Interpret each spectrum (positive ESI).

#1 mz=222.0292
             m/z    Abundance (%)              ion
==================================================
         86.0966                6        C5H12N+
        104.1070              100       C5H14NO+
        105.1103                8
        120.0810                9
        126.0223                9
        162.9557                7 C2H5KO4P+ (C3H9N lost)
        176.1071               29
        199.9902               10
        206.1027                6
        222.0326                8
What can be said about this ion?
Ion C5H14KNO4P+, likely [M+K]+ of C5H14NO4P; structure open. (p = 0.71). Eluted at 45 s.
Structure candidates for C5H14NO4P [M+K]+, most likely first: Phosphocholine, C[N+](C)(C)CCOP(=O)([O-])O, p=15%; not listed, p=85%

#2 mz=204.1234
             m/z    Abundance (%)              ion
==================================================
         60.0812               17        C3H10N+
         85.0285              100        C4H5O2+
        112.1122               11 C7H14N+ (C2H4O4 lost)
        129.1388               12
        142.0324               11
        145.0497               18 C6H9O4+ (C3H9N lost)
        146.0272               14
        146.9819               14
        199.9903               14
        204.1232               46 C9H18NO4+ precursor
Best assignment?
[M]+ of C9H18NO4; a weak lead is Acetylcarnitine, CC(=O)OC(CC(=O)O)C[N+](C)(C)C or something close to it. (p = 0.65). Eluted at 38 s.
Structure candidates for C9H18NO4 [M+H]+, most likely first: Acetylcarnitine, CC(=O)OC(CC(=O)O)C[N+](C)(C)C, p=30%; not listed, p=70%

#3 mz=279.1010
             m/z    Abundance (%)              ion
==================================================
         56.0499               20         C3H6N+
         84.0445               42        C4H6NO+
         86.0965               13        C5H12N+
        104.0529               70       C4H10NS+
        104.1070               56       C5H14NO+
        120.0809               14        C8H10N+
        130.0501               23       C5H8NO3+
        133.0320               65       C5H9O2S+
        150.0584              100     C5H12NO2S+
        221.0186               72
Best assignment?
[M+H]+ of C10H18N2O5S; best candidate, uncertain: gamma-Glutamylmethionine, CSCCC(NC(=O)CCC(N)C(=O)O)C(=O)O. (p = 0.65). Eluted at 35 s.
Structure candidates for C10H18N2O5S [M+H]+, most likely first: gamma-Glutamylmethionine, CSCCC(NC(=O)CCC(N)C(=O)O)C(=O)O, p=65%; not listed, p=35%

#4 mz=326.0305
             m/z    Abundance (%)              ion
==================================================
         97.0284               34        C5H5O2+
        163.9778               54     C2H7KNO3S+
        180.9048               34
        185.9605               38
        201.9339               45
        205.9889               67     C4H9KNO4S+
        223.9903               39
        241.9922               44
        290.0089              100 C8H13KNO6S+ (2 H2O lost)
        308.0190               40 C8H15KNO7S+ (H2O lost)
Which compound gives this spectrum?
Ion C8H17KNO8S+, likely [M+K]+ of C8H17NO8S; structure open. This ion alone may not settle the call. (p = 0.77). Eluted at 43 s.

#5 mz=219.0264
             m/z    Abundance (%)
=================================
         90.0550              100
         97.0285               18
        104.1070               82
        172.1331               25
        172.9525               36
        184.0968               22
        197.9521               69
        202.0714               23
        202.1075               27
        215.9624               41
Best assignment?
Small ions: 90.0550 C3H8NO2+. Eluted at 45 s.

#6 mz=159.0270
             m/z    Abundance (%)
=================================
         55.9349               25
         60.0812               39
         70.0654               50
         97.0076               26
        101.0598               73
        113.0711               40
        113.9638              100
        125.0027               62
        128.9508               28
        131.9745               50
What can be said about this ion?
Reads as inorganic or metal-containing ion. This scan alone may not settle the call. (p = 0.77). Eluted at 41 s.

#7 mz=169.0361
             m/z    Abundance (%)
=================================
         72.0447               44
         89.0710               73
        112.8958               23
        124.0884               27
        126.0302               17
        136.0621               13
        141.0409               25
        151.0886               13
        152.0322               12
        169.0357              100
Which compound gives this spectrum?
Tentative composition C5H5N4O3+. This scan alone may not settle the call. Some main peaks are unassigned, so the spectrum may be mixed. Eluted at 38 s.

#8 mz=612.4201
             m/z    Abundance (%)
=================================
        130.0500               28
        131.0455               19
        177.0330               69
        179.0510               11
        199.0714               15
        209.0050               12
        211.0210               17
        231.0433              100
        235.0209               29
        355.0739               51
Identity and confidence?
Small ions: 130.0500 C5H8NO3+. Eluted at 34 s.

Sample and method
Source: Mus musculus
Acquired on: Q-Exactive
Preparation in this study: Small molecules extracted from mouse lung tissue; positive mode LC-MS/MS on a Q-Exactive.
Material: lung tissue
Genotype: LDLR knockout
Medium: high-fat diet
Method: positive mode LC-MS/MS, Q-Exactive
Project: Mouse Lung Tissue Extract
